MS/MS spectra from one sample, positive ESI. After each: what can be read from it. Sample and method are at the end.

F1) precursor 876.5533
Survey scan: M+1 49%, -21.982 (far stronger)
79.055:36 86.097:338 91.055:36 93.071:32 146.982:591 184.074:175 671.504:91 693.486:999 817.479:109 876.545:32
Assigned ions: 817.479 C47H71NaO8P+, 146.982 C2H5NaO4P+, 86.097 C5H12N+. Likely the lipid PC 42:10 (C50H80NO8P, [M+Na]+). Estimated probability 0.80. Observed at 8.4 min.

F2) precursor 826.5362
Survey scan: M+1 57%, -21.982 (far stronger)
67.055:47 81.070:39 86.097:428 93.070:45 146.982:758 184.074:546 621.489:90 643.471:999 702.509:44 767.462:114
Main product ions: 767.462 C43H69NaO8P+, 146.982 C2H5NaO4P+, 93.070 C7H9+, 86.097 C5H12N+, 67.055 C5H7+. Likely formula C46H78NO8P ([M+Na]+, ion C46H78NNaO8P+). Estimated probability 0.82. Observed at 8.4 min.

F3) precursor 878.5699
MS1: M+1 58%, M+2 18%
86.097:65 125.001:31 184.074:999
Peaks explained: 184.074 C5H15NO4P+, 86.097 C5H12N+. Likely the lipid PC 44:12 (C52H80NO8P, [M+H]+). Estimated probability 0.86. Observed at 8.4 min.

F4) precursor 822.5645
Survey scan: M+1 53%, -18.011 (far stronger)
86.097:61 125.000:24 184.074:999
Fragment formulas: 184.074 C5H15NO4P+, 86.097 C5H12N+. Likely formula C46H80NO9P ([M+H]+, ion C46H81NO9P+). Estimated probability 0.90. Observed at 8.5 min.

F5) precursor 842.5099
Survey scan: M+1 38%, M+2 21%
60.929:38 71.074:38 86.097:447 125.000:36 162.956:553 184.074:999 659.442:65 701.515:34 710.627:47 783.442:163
Likely the lipid PC 38:7 (C46H78NO8P, [M+K]+). This ion alone may not settle the call. Estimated probability 0.88. Observed at 8.5 min.

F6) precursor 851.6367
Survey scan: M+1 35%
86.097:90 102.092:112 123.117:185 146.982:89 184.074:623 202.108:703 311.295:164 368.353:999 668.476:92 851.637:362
Fragments with one fitting formula: 123.117 C9H15+, 102.092 C5H12NO+, 86.097 C5H12N+. Observed at 8.5 min.

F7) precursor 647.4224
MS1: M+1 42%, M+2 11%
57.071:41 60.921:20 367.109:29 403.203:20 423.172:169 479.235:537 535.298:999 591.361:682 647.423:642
Losses from the precursor: C4H8 to 591.361. Candidate ion formulas, none certain: C43H55N2O3+, score 0.20. Observed at 8.6 min.

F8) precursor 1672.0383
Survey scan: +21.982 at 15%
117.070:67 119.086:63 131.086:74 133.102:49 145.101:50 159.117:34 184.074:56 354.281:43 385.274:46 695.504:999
Composition C98H149N2O16P2+; not identified further. This ion alone may not settle the call. Some main peaks are unassigned, so the spectrum may be mixed. Observed at 8.6 min.

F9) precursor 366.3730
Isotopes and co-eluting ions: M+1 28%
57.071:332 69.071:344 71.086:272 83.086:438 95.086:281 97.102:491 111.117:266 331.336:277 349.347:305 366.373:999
Losses from the precursor: NH3 to 349.347, H2O + NH3 to 331.336. Peaks explained: 97.102 C7H13+, 83.086 C6H11+, 69.071 C5H9+, 57.071 C4H9+. Likely formula C24H47NO ([M+H]+, ion C24H48NO+). Likely class: Fatty Acyls. Estimated probability 0.95. Observed at 8.6 min.

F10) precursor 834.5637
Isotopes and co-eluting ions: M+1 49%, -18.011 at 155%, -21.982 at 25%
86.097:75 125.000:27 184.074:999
Assigned ions: 184.074 C5H15NO4P+, 86.097 C5H12N+. Best ion formula, uncertain: C47H81NO9P+. Estimated probability 0.68. Observed at 8.6 min.

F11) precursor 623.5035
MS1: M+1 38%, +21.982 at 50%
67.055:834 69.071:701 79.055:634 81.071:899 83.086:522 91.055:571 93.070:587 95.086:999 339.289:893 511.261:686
Best ion formula, uncertain: C41H67O4+. Observed at 8.6 min.

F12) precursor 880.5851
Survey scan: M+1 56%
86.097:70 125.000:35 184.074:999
Best ion formula, uncertain: C52H83NO8P+. Estimated probability 0.74. Observed at 8.6 min.

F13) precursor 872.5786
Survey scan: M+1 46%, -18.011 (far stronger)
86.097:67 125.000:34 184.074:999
Assigned ions: 184.074 C5H15NO4P+, 86.097 C5H12N+. Likely the lipid PC 42:9;O (C50H82NO9P, [M+H]+). Estimated probability 0.88. Observed at 8.7 min.

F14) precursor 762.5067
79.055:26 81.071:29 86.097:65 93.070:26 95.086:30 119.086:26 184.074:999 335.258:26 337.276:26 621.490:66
Best ion formula, uncertain: C41H74NNaO8P+. Estimated probability 0.78. The spectrum may be mixed. Observed at 8.7 min.

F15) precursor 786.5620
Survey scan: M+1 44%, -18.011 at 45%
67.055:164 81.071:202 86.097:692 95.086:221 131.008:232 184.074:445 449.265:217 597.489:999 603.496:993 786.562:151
Fragments with one fitting formula: 95.086 C7H11+, 86.097 C5H12N+, 81.071 C6H9+. Observed at 8.7 min.

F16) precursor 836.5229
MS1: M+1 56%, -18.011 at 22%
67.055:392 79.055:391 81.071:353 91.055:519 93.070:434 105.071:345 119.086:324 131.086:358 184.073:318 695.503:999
Losses from the precursor: C2H8NO4P to 695.503. Fragment formulas: 93.070 C7H9+, 91.055 C7H7+. Composition C49H75NO8P+; not identified further. Estimated probability 1.00. Observed at 8.7 min.

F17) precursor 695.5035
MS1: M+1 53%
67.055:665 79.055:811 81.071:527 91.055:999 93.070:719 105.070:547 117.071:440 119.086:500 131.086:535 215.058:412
Candidate ion formulas, none certain: C47H67O4+, score 0.58. If right, neutral C47H66O4, [M+H]+. If C47H67O4+: peaks explained: 91.055 C7H7+, 79.055 C6H7+. Observed at 8.7 min.

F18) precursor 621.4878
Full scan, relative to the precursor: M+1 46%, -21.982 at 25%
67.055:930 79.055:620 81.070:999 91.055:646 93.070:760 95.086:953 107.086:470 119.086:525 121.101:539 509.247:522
Best ion formula, uncertain: C41H65O4+. Observed at 8.7 min.

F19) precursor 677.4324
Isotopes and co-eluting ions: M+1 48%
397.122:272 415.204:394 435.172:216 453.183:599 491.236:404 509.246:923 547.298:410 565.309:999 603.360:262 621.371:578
Losses from the precursor: C4H8 to 621.371. Peaks explained: 621.371 C38H54O5P+, 565.309 C34H46O5P+, 547.298 C34H44O4P+, 509.246 C30H38O5P+, 491.236 C30H36O4P+, 453.183 C26H30O5P+. Best ion formula, uncertain: C42H62O5P+. Estimated probability 0.51. Observed at 8.7 min.

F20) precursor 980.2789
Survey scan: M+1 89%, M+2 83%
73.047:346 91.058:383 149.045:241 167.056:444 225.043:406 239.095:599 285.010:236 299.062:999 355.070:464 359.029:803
Fragments with one fitting formula: 149.045 C5H9O5+. Observed at 8.8 min.

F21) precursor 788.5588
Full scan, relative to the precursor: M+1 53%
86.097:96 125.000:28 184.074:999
Best ion formula, uncertain: C44H80NNaO7P+. A better scan would help confirm this. Estimated probability 0.86. Observed at 8.8 min.

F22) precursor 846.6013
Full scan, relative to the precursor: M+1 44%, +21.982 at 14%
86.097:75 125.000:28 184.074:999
Best ion formula, uncertain: C49H85NO8P+. Estimated probability 0.82. Observed at 8.8 min.

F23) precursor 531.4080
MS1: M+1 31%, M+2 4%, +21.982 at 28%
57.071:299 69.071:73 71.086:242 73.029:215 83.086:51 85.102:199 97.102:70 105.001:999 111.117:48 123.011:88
Main product ions: 105.001 C3H5O2S+, 73.029 C3H5O2+, 71.086 C5H11+, 57.071 C4H9+. [M+H]+ of C30H58O5S; probably CCCCCCCCCCCCOC(=O)CCSCCC(=O)OCCCCCCC(O)CCCCC or a near isomer. Estimated probability 0.87. Observed at 8.8 min.
Structure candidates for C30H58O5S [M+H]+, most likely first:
- Didodecyl 3,3'-sulphinylbispropionate, CCCCCCCCCCCCOC(=O)CC[S+]([O-])CCC(=O)OCCCCCCCCCCCC (0.30)
- CCCCCCCCCCCCOC(=O)CCSCCC(=O)OCCCCCCC(O)CCCCC (0.05)
- CCCCCCCCCCCCOC(=O)CCSCC(O)C(=O)OCCCCCCCCCCCC (0.04)
- CC(C)CCCCCCCCCOC(=O)CC[S+]([O-])CCC(=O)OCCCCCCCCCC(C)C (in silico) (0.03)
- CCCCCCCCCCCCOC(=O)CCSCCC(=O)OCCCCCCCCCCCCO (in silico) (0.03)
- other (0.55)

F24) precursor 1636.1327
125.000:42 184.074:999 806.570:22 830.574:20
Best ion formula, uncertain: C94H161N2O16P2+. Observed at 8.9 min.

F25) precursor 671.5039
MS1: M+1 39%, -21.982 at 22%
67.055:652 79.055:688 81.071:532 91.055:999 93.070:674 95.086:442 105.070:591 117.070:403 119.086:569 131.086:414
Fragment formulas: 93.070 C7H9+, 91.055 C7H7+, 79.055 C6H7+. Best ion formula, uncertain: C45H67O4+. Observed at 8.9 min.

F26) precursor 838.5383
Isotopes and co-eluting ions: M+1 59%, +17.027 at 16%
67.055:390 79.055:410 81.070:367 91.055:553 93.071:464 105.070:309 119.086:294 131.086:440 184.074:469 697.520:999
Losses from the precursor: C2H8NO4P to 697.520. Assigned ions: 184.074 C5H15NO4P+, 131.086 C10H11+, 93.071 C7H9+, 91.055 C7H7+. Composition C49H77NO8P+; not identified further. Estimated probability 0.92. Observed at 8.9 min.

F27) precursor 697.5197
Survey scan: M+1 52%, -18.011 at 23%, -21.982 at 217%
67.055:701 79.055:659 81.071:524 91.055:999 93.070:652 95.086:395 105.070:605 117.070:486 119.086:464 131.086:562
Fragments with one fitting formula: 91.055 C7H7+, 79.055 C6H7+, 67.055 C5H7+. Commonly read as 91.055 (benzyl or tropylium), though other structures fit. Observed at 8.9 min.

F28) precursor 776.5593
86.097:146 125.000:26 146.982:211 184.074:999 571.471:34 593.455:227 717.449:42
Assigned ions: 593.455 C32H66O7P+, 184.074 C5H15NO4P+, 86.097 C5H12N+. Likely formula C45H78NO7P ([M+H]+, ion C45H79NO7P+). Estimated probability 0.91. The spectrum may be mixed. Observed at 8.9 min.

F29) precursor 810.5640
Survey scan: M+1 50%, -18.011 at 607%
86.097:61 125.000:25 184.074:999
Fragment formulas: 184.074 C5H15NO4P+, 86.097 C5H12N+. Best ion formula, uncertain: C45H81NO9P+. Observed at 9.0 min.

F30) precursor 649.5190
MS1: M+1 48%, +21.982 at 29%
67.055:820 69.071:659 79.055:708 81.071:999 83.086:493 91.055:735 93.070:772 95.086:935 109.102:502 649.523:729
Fragments: 95.086 C7H11+, 81.071 C6H9+, 67.055 C5H7+. Likely formula C43H70O5 ([M+H-H2O]+, ion C43H69O4+). Estimated probability 0.88. Observed at 9.0 min.

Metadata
Sample origin: Danio rerio
Mass spectrometer: Thermo Q Exactive HF-X Orbitrap
Study design: Lipidomics of skeletal muscle from zebrafish lacking Tango2, a gene mutated in human episodic rhabdomyolysis, compared with wild-type siblings. The study asks how Tango2 deficiency alters glycerolipid composition at the basal state.
Genotype: wild type
Method: reversed phase C18, positive/negative switching, lipidomics
Time: 4 weeks
Material: muscle
Sample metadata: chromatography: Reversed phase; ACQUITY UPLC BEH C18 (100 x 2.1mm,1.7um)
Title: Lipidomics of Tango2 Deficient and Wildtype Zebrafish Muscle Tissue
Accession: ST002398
